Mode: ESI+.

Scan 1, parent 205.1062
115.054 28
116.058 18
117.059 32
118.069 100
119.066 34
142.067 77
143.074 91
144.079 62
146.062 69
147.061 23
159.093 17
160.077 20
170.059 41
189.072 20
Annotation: Likely calcium adduct ion: CaC6H19N3O2+. Retention time: 1.3 min.

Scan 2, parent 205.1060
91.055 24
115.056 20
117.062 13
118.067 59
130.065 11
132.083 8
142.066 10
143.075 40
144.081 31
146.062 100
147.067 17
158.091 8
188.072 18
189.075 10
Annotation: Likely calcium adduct ion: CaC6H19N3O2+. Retention time: 1.4 min.

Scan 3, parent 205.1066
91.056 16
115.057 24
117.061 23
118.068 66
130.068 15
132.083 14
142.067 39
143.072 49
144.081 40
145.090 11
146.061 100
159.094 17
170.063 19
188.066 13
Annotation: Likely calcium adduct ion: CaC6H19N3O2+. Retention time: 1.5 min.

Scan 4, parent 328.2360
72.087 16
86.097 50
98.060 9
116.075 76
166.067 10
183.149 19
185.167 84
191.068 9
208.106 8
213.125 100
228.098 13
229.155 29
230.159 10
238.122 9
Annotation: Best ion formula, uncertain: C14H34NO7+. The call may need more than this one scan. Some main peaks are unassigned, so the spectrum may be mixed. Retention time: 2.0 min.

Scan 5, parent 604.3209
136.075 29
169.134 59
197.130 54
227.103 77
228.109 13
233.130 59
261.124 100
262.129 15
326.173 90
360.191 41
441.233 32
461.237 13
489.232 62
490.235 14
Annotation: [M+H]+ of C29H42N6O8; probably CC(C)C(N)C(=O)N1CCCC1C(=O)NC(Cc1ccc(O)cc1)C(=O)N1CCCC1C(=O)NC(CCC(N)=O)C(=O)O or a near isomer. The selected precursor is its M+1 isotope peak. Retention time: 2.2 min.

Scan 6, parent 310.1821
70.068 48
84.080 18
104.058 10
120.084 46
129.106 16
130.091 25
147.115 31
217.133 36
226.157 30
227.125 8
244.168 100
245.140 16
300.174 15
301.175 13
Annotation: Best ion formula, uncertain: C20H24NO2+. The call may need more than this one scan. Some main peaks are unassigned, so the spectrum may be mixed. Retention time: 2.4 min.

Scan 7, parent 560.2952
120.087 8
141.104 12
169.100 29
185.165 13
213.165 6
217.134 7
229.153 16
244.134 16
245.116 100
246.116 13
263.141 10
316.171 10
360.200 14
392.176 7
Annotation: Likely formula C24H41N5O10 ([M+H]+, ion C24H42N5O10+). Class: Polypeptides. A better scan would help confirm this. Retention time: 2.4 min.
Chance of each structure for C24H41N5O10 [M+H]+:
  CCC(C)C(NC(=O)C(CCC(=O)O)NC(=O)C(N)C(C)O)C(=O)N1CCCC1C(=O)NC(C(=O)O)C(C)O (in silico): 10%
  CC(C)CC(NC(=O)C(CCC(=O)O)NC(=O)C(N)C(C)O)C(=O)N1CCCC1C(=O)NC(C(=O)O)C(C)O (in silico): 6%
  other: 84%

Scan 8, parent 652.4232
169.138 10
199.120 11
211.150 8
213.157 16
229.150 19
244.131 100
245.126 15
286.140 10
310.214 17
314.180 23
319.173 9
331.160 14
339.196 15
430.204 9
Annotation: Best ion formula, uncertain: C39H58NO7+. The call may need more than this one scan. Retention time: 2.4 min.

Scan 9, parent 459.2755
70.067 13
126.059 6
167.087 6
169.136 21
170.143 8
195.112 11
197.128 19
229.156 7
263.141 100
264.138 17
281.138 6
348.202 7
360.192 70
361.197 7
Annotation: Best ion formula, uncertain: C27H39O6+. The call may need more than this one scan. Some main peaks are unassigned, so the spectrum may be mixed. Retention time: 2.5 min.

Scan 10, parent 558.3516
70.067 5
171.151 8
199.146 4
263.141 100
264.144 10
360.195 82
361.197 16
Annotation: Best ion formula, uncertain: C26H48N5O8+. This ion alone may not settle the call. Retention time: 2.7 min.

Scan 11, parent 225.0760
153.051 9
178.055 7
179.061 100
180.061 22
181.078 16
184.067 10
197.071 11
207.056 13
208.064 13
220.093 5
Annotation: Best ion formula, uncertain: C12H9N4O+. Retention time: 3.0 min.

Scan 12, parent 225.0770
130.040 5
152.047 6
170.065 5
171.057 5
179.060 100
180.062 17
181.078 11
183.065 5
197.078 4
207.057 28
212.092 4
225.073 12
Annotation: Best ion formula, uncertain: C12H9N4O+. Retention time: 3.0 min.

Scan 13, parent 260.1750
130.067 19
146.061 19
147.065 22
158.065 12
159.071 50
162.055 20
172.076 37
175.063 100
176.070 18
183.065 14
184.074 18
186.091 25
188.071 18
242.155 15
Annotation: Likely calcium adduct ion: CaC15H26N+. Retention time: 3.1 min.

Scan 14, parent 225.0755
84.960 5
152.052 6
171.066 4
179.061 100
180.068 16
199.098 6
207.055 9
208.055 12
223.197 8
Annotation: Best ion formula, uncertain: C12H9N4O+. A better scan would help confirm this. Retention time: 3.2 min.

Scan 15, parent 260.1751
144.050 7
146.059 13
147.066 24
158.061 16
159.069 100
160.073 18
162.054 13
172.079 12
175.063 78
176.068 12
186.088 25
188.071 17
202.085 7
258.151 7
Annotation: Likely calcium adduct ion: CaC15H26N+. Retention time: 3.3 min.

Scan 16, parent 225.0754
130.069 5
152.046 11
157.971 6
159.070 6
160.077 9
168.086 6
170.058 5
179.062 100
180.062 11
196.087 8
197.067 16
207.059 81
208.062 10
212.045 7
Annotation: Best ion formula, uncertain: C12H9N4O+. Some main peaks are unassigned, so the spectrum may be mixed. Retention time: 3.3 min.

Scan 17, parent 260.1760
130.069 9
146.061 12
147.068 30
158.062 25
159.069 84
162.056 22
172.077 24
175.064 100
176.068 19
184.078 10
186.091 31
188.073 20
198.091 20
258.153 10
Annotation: Likely calcium adduct ion: CaC15H26N+. Retention time: 3.6 min.

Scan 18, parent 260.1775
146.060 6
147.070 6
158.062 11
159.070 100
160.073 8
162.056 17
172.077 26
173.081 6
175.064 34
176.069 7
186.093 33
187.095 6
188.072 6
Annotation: Best ion formula, uncertain: C15H22N3O+. The call may need more than this one scan. Retention time: 4.0 min.

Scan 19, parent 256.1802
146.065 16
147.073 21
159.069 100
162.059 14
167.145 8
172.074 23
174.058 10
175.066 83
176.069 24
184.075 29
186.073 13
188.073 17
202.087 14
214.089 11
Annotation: Likely calcium adduct ion: CaC12H28N2O+. A better scan would help confirm this. Retention time: 4.0 min.

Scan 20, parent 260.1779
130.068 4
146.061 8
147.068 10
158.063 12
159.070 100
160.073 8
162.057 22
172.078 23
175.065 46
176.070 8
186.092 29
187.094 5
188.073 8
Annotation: Best ion formula, uncertain: C15H22N3O+. The call may need more than this one scan. Retention time: 4.0 min.

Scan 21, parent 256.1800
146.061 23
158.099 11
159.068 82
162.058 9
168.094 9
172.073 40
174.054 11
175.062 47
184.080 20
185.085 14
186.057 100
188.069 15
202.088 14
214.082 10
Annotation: Likely calcium adduct ion: CaC12H28N2O+. A better scan would help confirm this. Retention time: 4.1 min.

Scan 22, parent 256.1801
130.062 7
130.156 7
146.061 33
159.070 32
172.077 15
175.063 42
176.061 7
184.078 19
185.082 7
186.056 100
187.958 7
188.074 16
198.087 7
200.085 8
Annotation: Likely calcium adduct ion: CaC12H28N2O+. A better scan would help confirm this. Retention time: 4.1 min.

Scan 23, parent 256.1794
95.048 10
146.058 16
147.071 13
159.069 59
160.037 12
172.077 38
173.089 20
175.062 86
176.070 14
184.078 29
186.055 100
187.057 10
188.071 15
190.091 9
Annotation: Likely calcium adduct ion: CaC12H28N2O+. A better scan would help confirm this. Retention time: 4.1 min.

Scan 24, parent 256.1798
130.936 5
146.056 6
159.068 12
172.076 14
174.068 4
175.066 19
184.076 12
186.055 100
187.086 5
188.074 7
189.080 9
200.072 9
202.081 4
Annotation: Likely calcium adduct ion: CaC12H28N2O+. A better scan would help confirm this. Retention time: 4.2 min.

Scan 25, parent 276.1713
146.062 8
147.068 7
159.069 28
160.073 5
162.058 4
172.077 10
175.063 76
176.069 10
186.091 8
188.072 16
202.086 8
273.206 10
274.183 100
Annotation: Best ion formula, uncertain: C15H22N3O2+. The call may need more than this one scan. Retention time: 4.3 min.
Chance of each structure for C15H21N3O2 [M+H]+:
  3-(4-aminobutyl)-6-benzylpiperazine-2,5-dione, NCCCCC1NC(=O)C(Cc2ccccc2)NC1=O: 12%
  other: 88%

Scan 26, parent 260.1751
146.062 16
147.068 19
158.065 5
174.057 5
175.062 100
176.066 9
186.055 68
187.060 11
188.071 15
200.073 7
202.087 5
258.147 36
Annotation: Likely calcium adduct ion: CaC11H28N2O2+. Retention time: 4.3 min.

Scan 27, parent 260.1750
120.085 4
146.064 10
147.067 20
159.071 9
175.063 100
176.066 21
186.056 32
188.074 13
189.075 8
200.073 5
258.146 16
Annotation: Likely calcium adduct ion: CaC11H28N2O2+. Retention time: 4.4 min.

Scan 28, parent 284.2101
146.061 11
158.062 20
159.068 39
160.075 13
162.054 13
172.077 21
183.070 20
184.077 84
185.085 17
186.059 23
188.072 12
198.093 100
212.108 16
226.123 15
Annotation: Likely calcium adduct ion: CaC14H32N2O+. Retention time: 4.4 min.

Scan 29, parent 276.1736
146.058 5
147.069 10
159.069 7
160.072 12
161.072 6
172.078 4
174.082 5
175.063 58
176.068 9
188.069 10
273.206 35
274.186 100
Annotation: Best ion formula, uncertain: C18H23NNa+. This ion alone may not settle the call. Some main peaks are unassigned, so the spectrum may be mixed. Retention time: 4.5 min.

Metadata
Species: Pseudomonas aeruginosa
Acquired on: microTOF LC
Strain: PA14
Genotype: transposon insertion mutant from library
Extract: ethyl acetate/methanol
Title: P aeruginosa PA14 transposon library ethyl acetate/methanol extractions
